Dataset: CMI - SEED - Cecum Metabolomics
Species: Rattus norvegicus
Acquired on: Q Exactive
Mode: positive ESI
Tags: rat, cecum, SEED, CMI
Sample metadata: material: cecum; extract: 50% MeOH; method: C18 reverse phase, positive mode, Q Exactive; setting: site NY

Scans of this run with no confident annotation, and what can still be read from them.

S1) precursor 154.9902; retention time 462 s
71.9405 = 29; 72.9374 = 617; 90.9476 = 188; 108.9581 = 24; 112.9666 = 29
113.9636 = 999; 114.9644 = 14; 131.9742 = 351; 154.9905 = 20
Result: Reads as inorganic or metal-containing ion. (p = 0.80)

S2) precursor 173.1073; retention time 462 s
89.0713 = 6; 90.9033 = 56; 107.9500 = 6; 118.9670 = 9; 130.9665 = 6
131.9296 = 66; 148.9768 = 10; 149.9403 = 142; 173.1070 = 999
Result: Reads as inorganic or metal-containing ion. (p = 0.80)

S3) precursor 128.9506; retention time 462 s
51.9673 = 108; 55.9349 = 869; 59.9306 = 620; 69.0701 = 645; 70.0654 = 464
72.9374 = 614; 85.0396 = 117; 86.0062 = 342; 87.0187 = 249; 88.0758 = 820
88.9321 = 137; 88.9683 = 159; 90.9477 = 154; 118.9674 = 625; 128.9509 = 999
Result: Probably not a sample metabolite as such: iron adduct ion, FeC2H3NO2+. A better scan would help confirm this. (p = 0.95)

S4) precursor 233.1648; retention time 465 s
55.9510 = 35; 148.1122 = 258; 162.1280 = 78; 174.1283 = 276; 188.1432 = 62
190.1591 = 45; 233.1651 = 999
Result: Ion C14H21N2O+, likely [M+H]+ of C14H20N2O; structure open. (p = 0.80).
Fragment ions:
  148.1122: C10H14N+ loss of C4H7NO
  162.1280: C11H16N+ loss of C3H5NO
  174.1283: C12H16N+ loss of C2H5NO
  188.1432: C13H18N+ loss of CH3NO
  190.1591: C13H20N+ loss of HNCO
  233.1651: C14H21N2O+ (precursor)

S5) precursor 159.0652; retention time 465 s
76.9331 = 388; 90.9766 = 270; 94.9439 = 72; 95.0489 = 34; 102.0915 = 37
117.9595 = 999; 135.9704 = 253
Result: Reads as inorganic or metal-containing ion. (p = 0.80)

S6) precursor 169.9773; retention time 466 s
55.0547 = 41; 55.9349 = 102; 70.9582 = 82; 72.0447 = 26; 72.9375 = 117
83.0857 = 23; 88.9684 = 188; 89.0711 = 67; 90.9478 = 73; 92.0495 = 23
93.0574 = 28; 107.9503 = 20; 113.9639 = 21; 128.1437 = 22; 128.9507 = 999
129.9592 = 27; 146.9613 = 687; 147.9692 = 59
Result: Reads as inorganic or metal-containing ion. (p = 0.80)

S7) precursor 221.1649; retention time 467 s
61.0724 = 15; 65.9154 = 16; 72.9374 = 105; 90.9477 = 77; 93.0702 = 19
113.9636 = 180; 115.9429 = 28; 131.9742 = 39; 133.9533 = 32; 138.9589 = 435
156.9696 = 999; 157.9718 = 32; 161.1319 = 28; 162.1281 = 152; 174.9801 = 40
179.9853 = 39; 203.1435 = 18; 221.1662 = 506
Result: Reads as inorganic or metal-containing ion. (p = 0.80)

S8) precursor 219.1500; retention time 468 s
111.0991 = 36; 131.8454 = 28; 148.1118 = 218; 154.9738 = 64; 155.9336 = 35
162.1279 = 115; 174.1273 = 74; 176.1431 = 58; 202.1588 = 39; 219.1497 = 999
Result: Ion C13H19N2O+, likely [M+H]+ of C13H18N2O; structure open. (p = 0.82).
Fragment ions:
  148.1118: C10H14N+ loss of C3H5NO
  162.1279: C11H16N+ loss of C2H3NO
  174.1273: C12H16N+ loss of CH3NO
  176.1431: C12H18N+ loss of HNCO
  219.1497: C13H19N2O+ (precursor)

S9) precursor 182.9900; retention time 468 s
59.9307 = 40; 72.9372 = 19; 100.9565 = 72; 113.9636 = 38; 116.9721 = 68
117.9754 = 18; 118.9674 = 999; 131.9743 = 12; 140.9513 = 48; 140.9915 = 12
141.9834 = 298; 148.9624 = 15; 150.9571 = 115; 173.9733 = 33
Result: Reads as inorganic or metal-containing ion. (p = 0.80)

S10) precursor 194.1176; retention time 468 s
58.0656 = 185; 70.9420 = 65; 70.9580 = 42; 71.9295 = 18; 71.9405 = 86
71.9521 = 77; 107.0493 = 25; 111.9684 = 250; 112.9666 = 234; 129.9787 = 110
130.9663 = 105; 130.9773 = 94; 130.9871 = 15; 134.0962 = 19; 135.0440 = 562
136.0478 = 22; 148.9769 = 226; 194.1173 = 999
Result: Ion C11H16NO2+, likely [M]+ of C11H16NO2; structure open.

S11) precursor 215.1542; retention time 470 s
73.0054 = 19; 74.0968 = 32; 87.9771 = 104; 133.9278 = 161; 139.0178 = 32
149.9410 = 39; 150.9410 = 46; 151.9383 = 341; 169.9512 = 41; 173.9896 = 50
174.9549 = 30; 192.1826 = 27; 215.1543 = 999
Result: Reads as inorganic or metal-containing ion. (p = 0.80)

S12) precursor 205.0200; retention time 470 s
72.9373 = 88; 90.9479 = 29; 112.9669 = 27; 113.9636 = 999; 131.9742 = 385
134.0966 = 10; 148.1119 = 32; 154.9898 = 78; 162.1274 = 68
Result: Reads as inorganic or metal-containing ion. (p = 0.80)

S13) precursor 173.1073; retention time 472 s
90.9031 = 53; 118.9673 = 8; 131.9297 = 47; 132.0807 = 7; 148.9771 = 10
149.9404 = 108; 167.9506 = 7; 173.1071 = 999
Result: Reads as inorganic or metal-containing ion. (p = 0.80)

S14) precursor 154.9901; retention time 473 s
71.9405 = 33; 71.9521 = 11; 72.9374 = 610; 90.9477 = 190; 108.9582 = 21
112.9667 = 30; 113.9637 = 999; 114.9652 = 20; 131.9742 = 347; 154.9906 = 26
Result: Reads as inorganic or metal-containing ion. (p = 0.80)

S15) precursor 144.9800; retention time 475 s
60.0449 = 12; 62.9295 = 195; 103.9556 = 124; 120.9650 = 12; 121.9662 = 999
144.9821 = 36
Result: Reads as inorganic or metal-containing ion. A better scan would help confirm this. (p = 0.78)

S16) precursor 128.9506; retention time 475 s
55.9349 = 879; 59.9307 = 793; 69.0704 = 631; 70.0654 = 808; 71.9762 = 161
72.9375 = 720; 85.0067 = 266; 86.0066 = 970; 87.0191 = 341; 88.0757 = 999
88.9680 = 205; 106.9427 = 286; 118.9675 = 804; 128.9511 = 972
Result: Probably not a sample metabolite as such: iron adduct ion, FeC2H3NO2+. A better scan would help confirm this. (p = 0.95)

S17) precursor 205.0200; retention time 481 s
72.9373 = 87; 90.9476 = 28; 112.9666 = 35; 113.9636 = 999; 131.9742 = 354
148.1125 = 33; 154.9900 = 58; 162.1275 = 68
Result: Reads as inorganic or metal-containing ion. (p = 0.80)

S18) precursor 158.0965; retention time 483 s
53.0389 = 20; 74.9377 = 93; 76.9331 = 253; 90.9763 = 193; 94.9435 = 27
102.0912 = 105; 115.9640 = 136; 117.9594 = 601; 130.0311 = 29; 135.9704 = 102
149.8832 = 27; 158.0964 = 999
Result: Reads as inorganic or metal-containing ion. (p = 0.80)

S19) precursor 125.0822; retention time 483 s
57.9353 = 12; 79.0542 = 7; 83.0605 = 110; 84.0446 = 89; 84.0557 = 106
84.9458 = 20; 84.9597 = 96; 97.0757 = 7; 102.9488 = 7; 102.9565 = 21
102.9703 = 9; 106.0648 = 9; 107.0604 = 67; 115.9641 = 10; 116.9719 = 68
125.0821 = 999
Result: Best ion formula, uncertain: C5H9N4+.

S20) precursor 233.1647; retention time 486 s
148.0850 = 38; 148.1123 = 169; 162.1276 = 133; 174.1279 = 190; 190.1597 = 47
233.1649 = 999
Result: Ion C14H21N2O+, likely [M+H]+ of C14H20N2O; structure open. (p = 0.72).
Fragment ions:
  148.1123: C10H14N+ loss of C4H7NO
  162.1276: C11H16N+ loss of C3H5NO
  174.1279: C12H16N+ loss of C2H5NO
  190.1597: C13H20N+ loss of HNCO
  233.1649: C14H21N2O+ (precursor)

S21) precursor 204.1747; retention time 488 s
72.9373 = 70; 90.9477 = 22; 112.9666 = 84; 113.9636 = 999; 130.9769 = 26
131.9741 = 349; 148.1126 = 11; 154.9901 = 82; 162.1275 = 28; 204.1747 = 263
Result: Best ion formula, uncertain: C14H22N+. Another ion of the same compound would help confirm this. Much of the strong signal is not assigned to this ion.

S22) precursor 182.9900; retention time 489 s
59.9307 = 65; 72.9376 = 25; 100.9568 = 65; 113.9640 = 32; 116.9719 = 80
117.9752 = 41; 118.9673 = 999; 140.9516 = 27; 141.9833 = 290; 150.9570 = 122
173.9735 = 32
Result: Reads as inorganic or metal-containing ion. (p = 0.80)

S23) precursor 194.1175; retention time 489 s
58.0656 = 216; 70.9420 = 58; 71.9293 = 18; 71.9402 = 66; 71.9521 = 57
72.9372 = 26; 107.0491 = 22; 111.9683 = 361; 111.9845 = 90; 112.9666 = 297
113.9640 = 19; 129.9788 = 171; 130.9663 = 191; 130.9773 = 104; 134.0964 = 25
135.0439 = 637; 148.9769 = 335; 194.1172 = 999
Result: Ion C11H16NO2+, likely [M]+ of C11H16NO2; structure open.

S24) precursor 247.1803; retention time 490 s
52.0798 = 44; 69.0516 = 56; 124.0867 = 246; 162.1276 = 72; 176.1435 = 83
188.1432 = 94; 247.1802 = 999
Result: Best ion formula, uncertain: C15H23N2O+.

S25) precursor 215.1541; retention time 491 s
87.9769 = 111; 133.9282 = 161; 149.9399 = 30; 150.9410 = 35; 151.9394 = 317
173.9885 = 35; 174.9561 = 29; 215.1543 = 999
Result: Reads as inorganic or metal-containing ion. (p = 0.80)
